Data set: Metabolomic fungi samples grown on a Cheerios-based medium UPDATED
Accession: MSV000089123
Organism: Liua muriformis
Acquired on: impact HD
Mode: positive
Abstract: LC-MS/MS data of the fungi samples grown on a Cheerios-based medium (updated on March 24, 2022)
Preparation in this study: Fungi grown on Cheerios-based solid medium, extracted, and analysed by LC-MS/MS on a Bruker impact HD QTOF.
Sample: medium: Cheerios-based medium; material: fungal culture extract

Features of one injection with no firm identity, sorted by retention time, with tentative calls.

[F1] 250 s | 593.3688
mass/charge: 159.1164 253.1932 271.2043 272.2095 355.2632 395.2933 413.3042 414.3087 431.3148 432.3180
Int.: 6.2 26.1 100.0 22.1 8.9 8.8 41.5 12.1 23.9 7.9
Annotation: [M+H]+ of C33H52O9; a weak lead is CC1C2C(CC3C4CC=C5CC(O)CCC5(C)C4CCC32C)OC12CCC(C)(COC1OC(CO)C(O)C(O)C1O)O2 or something close to it. Likely class: Steroids and steroid derivatives. (p = 0.50).
Peak formulas, by exact mass: 271.2043 C19H27O+; 253.1932 C19H25+

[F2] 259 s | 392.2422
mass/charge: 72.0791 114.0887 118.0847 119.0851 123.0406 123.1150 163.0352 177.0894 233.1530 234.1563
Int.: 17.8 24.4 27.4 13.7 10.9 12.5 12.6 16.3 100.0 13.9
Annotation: Best ion formula, uncertain: C22H34NO5+. This ion alone may not settle the call.

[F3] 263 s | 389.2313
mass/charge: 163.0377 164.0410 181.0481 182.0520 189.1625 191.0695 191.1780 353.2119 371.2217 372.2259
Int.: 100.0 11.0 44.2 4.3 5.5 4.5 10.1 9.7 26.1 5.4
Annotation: [M+H]+ of C23H32O5; a weak lead is Mer-NF5003E, CC1CCC2C(C)(C)C(O)CCC2(C)C12Cc1c(O)cc(CO)c(C=O)c1O2 or something close to it. (p = 0.62).
Candidates for C23H32O5 [M+H]+, with the chance of each: Mer-NF5003E, CC1CCC2C(C)(C)C(O)CCC2(C)C12Cc1c(O)cc(CO)c(C=O)c1O2 (36%); Myrothecisin D, CC1CCC2C(=CCC(O)C2(C)C)C1(C)Cc1c(O)cc(CO)c(C=O)c1O (19%); CC1CCC2C(C)(C)C(O)CCC2(C)C12Cc1c(cc(CO)c(C=O)c1O)O2 (13%); something else (32%)
Peak formulas, by exact mass: 191.1780 C14H23+ (C9H10O5 lost); 189.1625 C14H21+; 181.0481 C9H9O4+; 163.0377 C9H7O3+

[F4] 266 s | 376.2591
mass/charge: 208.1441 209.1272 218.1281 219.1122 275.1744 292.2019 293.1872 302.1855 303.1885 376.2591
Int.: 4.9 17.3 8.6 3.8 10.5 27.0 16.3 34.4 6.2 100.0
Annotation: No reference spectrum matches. Candidate ion formulas, none certain: C21H34N3O3+ (score 0.82, explains 61%); C19H39NO4P+ (score 0.15, explains 69%). Top candidate: [M+H]+ of C21H33N3O3.

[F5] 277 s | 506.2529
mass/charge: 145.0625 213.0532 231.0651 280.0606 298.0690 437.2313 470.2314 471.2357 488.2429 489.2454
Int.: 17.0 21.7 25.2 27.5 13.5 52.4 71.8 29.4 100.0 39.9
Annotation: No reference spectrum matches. No confident formula.

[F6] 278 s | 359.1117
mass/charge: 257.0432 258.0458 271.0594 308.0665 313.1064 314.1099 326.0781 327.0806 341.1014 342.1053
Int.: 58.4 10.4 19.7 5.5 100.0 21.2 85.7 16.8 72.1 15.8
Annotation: Composition C19H19O7+; not identified further. This scan alone may not settle the call.

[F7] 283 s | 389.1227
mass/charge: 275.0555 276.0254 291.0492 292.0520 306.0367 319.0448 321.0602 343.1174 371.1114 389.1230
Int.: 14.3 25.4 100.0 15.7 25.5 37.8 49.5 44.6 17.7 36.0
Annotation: Composition C20H21O8+; not identified further. This scan alone may not settle the call.

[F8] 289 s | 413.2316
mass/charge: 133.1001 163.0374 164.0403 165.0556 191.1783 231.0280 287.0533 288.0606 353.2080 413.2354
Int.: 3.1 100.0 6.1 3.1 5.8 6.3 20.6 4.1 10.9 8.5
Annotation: [M+H-H2O]+ of C25H34O6; a weak lead is Stachybotrysin B, CC(=O)OC1CCC2(C)C(CCC(C)C23Cc2c(O)cc(CO)c(C=O)c2O3)C1(C)C or something close to it. (p = 0.58).
Candidates for C25H34O6 [M+H-H2O]+, with the chance of each: Stachybotrysin B, CC(=O)OC1CCC2(C)C(CCC(C)C23Cc2c(O)cc(CO)c(C=O)c2O3)C1(C)C (6%); Myrothecisin C, CC(=O)OC1CC=C2C(CCC(C)C2(C)Cc2c(O)cc(CO)c(C=O)c2O)C1(C)C (5%); something else (89%)
Peak formulas, by exact mass: 353.2080 C23H29O3+ (C2H4O2 lost); 191.1783 C14H23+; 163.0374 C9H7O3+

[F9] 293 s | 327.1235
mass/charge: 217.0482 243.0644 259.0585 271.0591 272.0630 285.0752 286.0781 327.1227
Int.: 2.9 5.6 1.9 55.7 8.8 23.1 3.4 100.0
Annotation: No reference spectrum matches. Candidate ion formulas, none certain: C20H15N4O+ (score 0.45, explains 62%). Losses from the precursor: C3H6 to 285.0752, C4H8 to 271.0591.

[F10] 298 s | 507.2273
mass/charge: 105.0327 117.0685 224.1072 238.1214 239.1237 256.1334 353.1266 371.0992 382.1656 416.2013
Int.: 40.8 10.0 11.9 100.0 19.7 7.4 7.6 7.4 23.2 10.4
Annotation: Likely Asperphenamate, O=C(NC(COC(=O)C(Cc1ccccc1)NC(=O)c1ccccc1)Cc1ccccc1)c1ccccc1 (C32H30N2O4, [M+H]+). (p = 0.79).
Candidates for C32H30N2O4 [M+H]+, with the chance of each: Asperphenamate, O=C(NC(COC(=O)C(Cc1ccccc1)NC(=O)c1ccccc1)Cc1ccccc1)c1ccccc1 (79%); something else (21%)
Peak formulas, by exact mass: 382.1656 C25H22N2O2+•; 371.0992 C22H15N2O4+ (C10H16 lost); 353.1266 C23H17N2O2+ (C9H14O2 lost); 238.1214 C16H16NO+ (piece *CC(Cc1ccccc1)NC(=O)c1ccccc1); 117.0685 C9H9+; 105.0327 C7H5O+ benzoyl

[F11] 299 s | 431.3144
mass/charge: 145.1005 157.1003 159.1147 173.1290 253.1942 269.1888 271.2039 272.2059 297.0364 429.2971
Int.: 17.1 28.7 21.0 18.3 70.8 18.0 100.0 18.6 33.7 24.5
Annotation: Composition C27H43O4+; not identified further.

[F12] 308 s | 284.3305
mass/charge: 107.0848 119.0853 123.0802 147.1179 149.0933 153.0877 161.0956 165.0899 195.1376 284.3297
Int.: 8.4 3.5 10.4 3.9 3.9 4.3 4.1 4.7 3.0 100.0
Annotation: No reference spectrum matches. No confident formula.

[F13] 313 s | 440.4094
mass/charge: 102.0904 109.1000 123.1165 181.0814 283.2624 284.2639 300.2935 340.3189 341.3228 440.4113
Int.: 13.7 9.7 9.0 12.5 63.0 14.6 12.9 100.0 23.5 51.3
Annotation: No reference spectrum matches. No confident formula. Small ions: 123.1165 C9H15+, 109.1000 C8H13+, 102.0904 C5H12NO+.

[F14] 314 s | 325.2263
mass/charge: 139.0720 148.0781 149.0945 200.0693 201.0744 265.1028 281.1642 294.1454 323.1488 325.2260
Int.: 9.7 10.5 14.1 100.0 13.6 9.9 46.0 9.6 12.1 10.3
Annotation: Best ion formula, uncertain: C21H29N2O+. Much of the strong signal is not assigned to this ion.

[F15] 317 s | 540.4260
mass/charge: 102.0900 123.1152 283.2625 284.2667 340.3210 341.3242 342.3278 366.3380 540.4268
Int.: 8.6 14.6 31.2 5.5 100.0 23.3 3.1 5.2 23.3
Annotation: Best ion formula, uncertain: C31H58NO6+. This scan alone may not settle the call.

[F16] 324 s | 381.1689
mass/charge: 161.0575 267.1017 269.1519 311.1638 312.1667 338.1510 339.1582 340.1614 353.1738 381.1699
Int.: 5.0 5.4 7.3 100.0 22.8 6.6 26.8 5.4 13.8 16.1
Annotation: Composition C23H25O5+; not identified further. This scan alone may not settle the call.

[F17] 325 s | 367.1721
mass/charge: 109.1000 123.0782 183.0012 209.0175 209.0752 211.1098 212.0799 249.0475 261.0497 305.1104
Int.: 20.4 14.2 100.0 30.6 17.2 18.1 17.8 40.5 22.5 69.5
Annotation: Best ion formula, uncertain: C17H28NaO7+. This spectrum alone may not be enough to confirm it. Much of the strong signal is not assigned to this ion.

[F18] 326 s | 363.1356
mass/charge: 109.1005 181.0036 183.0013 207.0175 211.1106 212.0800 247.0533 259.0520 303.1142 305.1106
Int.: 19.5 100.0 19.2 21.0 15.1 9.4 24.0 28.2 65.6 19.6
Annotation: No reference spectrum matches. No confident formula. Small ions: 109.1005 C8H13+.

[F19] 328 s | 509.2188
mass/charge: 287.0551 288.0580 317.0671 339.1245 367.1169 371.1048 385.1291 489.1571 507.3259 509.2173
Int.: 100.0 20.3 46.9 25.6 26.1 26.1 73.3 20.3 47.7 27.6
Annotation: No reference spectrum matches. No confident formula.

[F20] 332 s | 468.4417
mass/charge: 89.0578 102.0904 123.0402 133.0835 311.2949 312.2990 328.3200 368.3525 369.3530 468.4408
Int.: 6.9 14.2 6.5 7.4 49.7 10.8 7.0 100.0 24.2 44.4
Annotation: Best ion formula, uncertain: C29H58NO3+. This scan alone may not settle the call.

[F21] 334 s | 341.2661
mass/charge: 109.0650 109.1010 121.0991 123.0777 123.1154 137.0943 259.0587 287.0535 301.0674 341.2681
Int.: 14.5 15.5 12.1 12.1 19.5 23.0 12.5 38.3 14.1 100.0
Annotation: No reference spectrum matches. No confident formula. Small ions: 123.1154 C9H15+, 109.1010 C8H13+.

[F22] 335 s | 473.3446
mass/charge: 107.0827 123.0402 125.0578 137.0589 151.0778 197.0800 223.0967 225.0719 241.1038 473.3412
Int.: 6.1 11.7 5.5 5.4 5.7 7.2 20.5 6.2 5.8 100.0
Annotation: Best ion formula, uncertain: C24H50NaO7+. This ion alone may not settle the call.

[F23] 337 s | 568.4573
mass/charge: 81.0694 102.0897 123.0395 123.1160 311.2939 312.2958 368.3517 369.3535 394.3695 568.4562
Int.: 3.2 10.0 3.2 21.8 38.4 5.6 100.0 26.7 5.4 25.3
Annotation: Best ion formula, uncertain: C33H62NO6+. This scan alone may not settle the call.

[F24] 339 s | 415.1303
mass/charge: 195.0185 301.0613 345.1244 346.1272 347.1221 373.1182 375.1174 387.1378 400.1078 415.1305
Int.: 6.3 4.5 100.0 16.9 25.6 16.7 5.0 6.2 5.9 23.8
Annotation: Best ion formula, uncertain: C23H24ClO5+. This scan alone may not settle the call.

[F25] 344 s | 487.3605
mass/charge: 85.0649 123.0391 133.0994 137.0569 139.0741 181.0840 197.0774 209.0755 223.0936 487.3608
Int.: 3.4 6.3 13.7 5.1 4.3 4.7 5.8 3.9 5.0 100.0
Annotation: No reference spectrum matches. No confident formula. Small ions: 133.0994 C10H13+.

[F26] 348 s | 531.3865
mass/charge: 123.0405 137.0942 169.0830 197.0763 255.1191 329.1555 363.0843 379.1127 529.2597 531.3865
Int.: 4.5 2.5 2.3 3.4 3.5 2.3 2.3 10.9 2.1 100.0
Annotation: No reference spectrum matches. No confident formula.

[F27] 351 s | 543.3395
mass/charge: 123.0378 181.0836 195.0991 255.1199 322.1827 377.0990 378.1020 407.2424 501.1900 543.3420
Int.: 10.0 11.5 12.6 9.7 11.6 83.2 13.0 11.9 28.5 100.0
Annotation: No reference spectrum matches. No confident formula.

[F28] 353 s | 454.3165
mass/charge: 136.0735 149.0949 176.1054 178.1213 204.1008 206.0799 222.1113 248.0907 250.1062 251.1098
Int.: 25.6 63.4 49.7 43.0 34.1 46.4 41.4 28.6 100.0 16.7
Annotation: Best ion formula, uncertain: C25H44NO6+. This ion alone may not settle the call. (p = 0.73).
Peak formulas, by exact mass: 248.0907 C13H14NO4+; 222.1113 C12H16NO3+; 206.0799 C11H12NO3+; 204.1008 C12H14NO2+; 178.1213 C11H16NO+; 176.1054 C11H14NO+; 149.0949 C10H13O+; 136.0735 C8H10NO+

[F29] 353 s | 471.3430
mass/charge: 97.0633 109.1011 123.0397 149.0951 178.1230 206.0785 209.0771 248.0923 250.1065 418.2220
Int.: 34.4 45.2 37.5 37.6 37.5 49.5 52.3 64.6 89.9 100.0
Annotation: Best ion formula, uncertain: C25H47N2O6+. This ion alone may not settle the call.

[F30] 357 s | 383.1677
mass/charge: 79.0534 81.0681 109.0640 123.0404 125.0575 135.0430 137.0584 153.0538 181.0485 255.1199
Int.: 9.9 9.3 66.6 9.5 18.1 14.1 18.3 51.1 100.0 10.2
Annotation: Best ion formula, uncertain: C19H27O8+. This spectrum alone may not be enough to confirm it. (p = 0.66).
Peak formulas, by exact mass: 255.1199 C13H19O5+ (C6H8O3 lost); 181.0485 C9H9O4+; 153.0538 C8H9O3+; 137.0584 C8H9O2+; 135.0430 C8H7O2+; 109.0640 C7H9O+; 79.0534 C6H7+

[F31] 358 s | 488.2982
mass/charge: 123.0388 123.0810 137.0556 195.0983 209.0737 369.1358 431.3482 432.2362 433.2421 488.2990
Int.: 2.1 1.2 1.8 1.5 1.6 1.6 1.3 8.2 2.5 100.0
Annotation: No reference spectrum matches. No confident formula.

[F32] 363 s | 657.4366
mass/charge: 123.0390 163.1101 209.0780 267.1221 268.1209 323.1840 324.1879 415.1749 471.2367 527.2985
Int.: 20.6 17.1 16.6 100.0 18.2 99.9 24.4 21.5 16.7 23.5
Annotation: Best ion formula, uncertain: C39H61O8+. This scan alone may not settle the call.

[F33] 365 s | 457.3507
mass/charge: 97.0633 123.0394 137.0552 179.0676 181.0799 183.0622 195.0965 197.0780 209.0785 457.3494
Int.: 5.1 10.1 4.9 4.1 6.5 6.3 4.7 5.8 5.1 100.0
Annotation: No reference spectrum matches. No confident formula.

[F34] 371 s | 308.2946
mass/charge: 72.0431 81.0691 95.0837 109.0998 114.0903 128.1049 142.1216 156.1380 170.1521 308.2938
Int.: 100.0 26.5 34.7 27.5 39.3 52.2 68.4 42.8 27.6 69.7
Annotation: A weak lead: FA 18:2 amide of dimethylamine, C20H37NO, [M+H]+. (p = 0.58).
Peak formulas, by exact mass: 308.2938 C20H38NO+ (precursor); 170.1521 C10H20NO+ (C10H18 lost); 142.1216 C8H16NO+ (C12H22 lost); 128.1049 C7H14NO+ (C13H24 lost); 114.0903 C6H12NO+ (C14H26 lost); 109.0998 C8H13+ (C12H25NO lost); 95.0837 C7H11+; 81.0691 C6H9+; 72.0431 C3H6NO+
